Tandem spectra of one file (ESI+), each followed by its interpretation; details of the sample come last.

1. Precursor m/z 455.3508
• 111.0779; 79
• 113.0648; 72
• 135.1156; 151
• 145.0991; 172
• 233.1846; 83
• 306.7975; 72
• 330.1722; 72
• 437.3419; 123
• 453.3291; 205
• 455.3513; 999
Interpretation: Neutral losses: H2O to 437.3419. Best ion formula, uncertain: C30H47O3+. Eluted at 7.6 min.

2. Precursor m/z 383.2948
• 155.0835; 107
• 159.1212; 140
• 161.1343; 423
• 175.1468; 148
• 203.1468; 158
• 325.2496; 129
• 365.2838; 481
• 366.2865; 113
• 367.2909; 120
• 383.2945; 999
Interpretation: Neutral losses: H2O to 365.2838. Best ion formula, uncertain: C26H39O2+. Eluted at 8.1 min.

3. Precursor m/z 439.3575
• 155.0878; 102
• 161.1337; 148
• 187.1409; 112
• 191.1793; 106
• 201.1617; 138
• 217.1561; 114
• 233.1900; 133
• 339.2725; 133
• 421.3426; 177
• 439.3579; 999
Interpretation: Neutral losses: H2O to 421.3426. Best ion formula, uncertain: C30H47O2+. Eluted at 9.3 min.

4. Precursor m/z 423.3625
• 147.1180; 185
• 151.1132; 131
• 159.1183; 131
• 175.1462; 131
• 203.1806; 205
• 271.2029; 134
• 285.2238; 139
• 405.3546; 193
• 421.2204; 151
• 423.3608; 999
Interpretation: Best ion formula, uncertain: C30H47O+. Eluted at 9.5 min.

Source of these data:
Sample origin: Cyanobacteria
Mass spectrometer: maXis
Preparation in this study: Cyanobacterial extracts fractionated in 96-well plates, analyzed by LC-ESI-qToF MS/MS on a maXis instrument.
Method: LC-ESI-qToF MS/MS, maXis
Title: Cyanobacteria
Repository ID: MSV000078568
